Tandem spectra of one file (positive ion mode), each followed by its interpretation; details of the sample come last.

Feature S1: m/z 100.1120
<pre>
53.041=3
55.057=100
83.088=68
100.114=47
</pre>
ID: Ion formula probably C6H14N+. A better scan would help confirm this. Elutes at 693 s.

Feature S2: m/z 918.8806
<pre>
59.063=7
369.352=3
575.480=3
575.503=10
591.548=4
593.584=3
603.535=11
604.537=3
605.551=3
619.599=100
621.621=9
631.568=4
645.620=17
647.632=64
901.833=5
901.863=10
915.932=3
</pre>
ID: Ion formula probably C59H116NO5+. Elutes at 694 s.
Assigned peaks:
  m/z 619.599 C41H79O3+
  m/z 621.621 C41H81O3+
  m/z 645.620 C43H81O3+
  m/z 647.632 C43H83O3+
  m/z 901.863 C59H113O5+

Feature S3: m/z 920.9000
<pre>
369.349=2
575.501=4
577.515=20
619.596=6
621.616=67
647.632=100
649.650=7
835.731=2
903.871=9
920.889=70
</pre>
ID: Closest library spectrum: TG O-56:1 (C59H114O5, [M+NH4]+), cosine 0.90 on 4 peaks; too weak to name it. Elutes at 710 s.

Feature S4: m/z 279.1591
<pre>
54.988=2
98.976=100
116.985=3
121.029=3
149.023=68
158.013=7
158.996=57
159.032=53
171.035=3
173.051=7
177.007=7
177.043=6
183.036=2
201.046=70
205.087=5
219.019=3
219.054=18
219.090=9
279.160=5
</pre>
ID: Likely calcium adduct ion: CaC10H27N2O4+. Confidence 0.73. Elutes at 727 s.

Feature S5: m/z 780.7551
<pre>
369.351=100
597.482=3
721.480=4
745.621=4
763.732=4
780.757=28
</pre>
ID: Probably CE 26:1, C53H94O2, as [M+NH4]+. Confidence 0.76. Elutes at 748 s.
Assigned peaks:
  m/z 369.351 C27H45+
  m/z 763.732 C53H95O2+
  m/z 780.757 C53H98NO2+ precursor

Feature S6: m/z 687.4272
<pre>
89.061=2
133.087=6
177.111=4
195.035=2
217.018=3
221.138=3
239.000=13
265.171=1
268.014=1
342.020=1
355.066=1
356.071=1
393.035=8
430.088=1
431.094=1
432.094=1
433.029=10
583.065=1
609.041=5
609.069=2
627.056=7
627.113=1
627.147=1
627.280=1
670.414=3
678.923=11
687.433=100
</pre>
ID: Small ions: 133.087 C6H13O3+, 89.061 C4H9O2+. Commonly read as 133.087 (polyethylene glycol unit), 89.061 (polyethylene glycol unit), though other structures fit. Elutes at 799 s.

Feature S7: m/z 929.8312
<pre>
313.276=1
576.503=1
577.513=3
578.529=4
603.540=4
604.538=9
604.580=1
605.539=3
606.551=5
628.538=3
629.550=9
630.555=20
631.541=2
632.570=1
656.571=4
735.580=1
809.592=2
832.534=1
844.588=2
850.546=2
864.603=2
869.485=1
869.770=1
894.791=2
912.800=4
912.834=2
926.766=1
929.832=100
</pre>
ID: Ion formula probably C59H110NO6+. The selected precursor is its M+1 isotope peak. Elutes at 844 s.

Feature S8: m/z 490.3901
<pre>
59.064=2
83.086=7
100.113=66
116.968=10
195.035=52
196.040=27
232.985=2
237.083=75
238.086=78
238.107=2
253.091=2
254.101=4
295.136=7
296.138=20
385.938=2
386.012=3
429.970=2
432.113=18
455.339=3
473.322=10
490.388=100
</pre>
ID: Small ions: 100.113 C6H14N+, 83.086 C6H11+. Elutes at 931 s.

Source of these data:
Source: Homo sapiens
Method: positive mode QTOF
Strain: Huh-7
Material: cultured liver cells
Data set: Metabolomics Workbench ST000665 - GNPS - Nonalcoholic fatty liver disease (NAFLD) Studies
